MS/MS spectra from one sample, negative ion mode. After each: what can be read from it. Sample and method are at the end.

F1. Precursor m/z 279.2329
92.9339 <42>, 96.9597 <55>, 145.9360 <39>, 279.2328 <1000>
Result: Tentative composition C18H31O2-. Possibly formed in the source. RT = 509 s Energy setting: 40.

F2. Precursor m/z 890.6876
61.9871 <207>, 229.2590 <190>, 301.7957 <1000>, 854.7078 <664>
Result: Ion formula C49H97NO10P-; adduct and structure open. A better scan would help confirm this. Much of the strong signal is not assigned to this ion. RT = 511 s Energy setting: 40.

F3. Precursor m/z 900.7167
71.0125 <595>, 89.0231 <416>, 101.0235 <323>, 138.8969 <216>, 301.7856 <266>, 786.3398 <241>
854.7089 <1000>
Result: Tentative composition C51H98NO11-. RT = 508 s Energy setting: 40.

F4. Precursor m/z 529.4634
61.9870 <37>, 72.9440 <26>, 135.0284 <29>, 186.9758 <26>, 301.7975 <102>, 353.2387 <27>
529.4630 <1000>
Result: Tentative composition C35H61O3-. A better scan would help confirm this. RT = 512 s Energy setting: 40.

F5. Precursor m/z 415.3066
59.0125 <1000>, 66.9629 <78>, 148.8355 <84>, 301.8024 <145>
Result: Tentative composition C23H43O6-. RT = 511 s Energy setting: 40.

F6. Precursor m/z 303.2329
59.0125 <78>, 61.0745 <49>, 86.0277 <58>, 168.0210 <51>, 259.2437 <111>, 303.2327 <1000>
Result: Ion C20H31O2-, likely [M-H]- of C20H32O2; structure open. RT = 510 s Energy setting: 40.

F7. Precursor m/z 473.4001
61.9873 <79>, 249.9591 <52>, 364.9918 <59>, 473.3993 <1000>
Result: Tentative composition C31H53O3-. A better scan would help confirm this. RT = 508 s Energy setting: 40.

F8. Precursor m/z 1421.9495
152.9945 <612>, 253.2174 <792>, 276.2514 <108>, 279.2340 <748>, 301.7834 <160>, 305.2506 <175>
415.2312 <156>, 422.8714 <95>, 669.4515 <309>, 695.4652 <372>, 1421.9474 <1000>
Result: Tentative composition C79H139O17P2-. A better scan would help confirm this. RT = 512 s Energy setting: 40.

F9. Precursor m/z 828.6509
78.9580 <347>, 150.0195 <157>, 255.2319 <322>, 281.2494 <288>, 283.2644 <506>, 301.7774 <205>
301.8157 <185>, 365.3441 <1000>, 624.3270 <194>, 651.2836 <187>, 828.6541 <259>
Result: Ion formula C47H91NO8P-; adduct and structure open. A better scan would help confirm this. RT = 511 s Energy setting: 40.

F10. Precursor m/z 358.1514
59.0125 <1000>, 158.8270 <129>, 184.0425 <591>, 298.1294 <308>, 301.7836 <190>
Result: Tentative composition C16H24NO8-. RT = 512 s Energy setting: 40.

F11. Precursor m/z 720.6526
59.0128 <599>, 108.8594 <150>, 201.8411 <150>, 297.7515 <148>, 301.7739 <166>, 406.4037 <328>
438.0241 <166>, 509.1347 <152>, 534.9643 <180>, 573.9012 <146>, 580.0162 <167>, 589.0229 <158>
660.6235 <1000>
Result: Tentative composition C45H86NO5-. RT = 508 s Energy setting: 40.

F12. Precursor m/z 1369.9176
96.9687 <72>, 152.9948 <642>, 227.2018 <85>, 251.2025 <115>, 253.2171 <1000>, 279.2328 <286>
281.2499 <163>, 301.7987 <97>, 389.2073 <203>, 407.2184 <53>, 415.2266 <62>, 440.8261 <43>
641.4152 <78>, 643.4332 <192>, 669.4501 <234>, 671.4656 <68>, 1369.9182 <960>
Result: Ion C75H135O17P2-, likely [M-H]- of C75H136O17P2; structure open. Likely class: Glycerophospholipids. Estimated probability 0.72. RT = 510 s Energy setting: 40.
Peaks: m/z 96.9687 H2O4P-; m/z 152.9948 C3H6O5P-; m/z 227.2018 C14H27O2-; m/z 253.2171 C16H29O2-; m/z 279.2328 C18H31O2-; m/z 407.2184 C19H36O7P-; m/z 415.2266 C28H31O3-; m/z 1369.9182 C75H135O17P2- precursor

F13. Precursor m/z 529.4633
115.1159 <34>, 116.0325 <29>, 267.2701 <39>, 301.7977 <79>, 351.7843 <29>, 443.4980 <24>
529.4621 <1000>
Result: Tentative composition C35H61O3-. RT = 508 s Energy setting: 40.

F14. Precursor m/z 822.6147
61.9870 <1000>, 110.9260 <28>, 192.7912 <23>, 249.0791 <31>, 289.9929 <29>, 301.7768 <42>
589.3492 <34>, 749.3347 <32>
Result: Tentative composition C45H90ClNO7P-. Another ion of the same compound would help confirm this. RT = 509 s Energy setting: 40.

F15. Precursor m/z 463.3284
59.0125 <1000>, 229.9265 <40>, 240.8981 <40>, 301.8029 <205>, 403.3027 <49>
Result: Tentative composition C24H47O8-. A better scan would help confirm this. RT = 508 s Energy setting: 40.

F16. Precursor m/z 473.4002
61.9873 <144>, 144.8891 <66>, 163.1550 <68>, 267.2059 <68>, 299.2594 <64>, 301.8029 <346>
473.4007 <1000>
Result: Tentative composition C31H53O3-. A better scan would help confirm this. RT = 512 s Energy setting: 40.

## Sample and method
Species: Homo sapiens; Rickettsia parkeri
Mass spectrometer: Thermo Q Exactive HF hybrid Orbitrap
Strain: A549
Material: A549 cells
Treatment: Rickettsia parkeri infection
Time: 4 days
Data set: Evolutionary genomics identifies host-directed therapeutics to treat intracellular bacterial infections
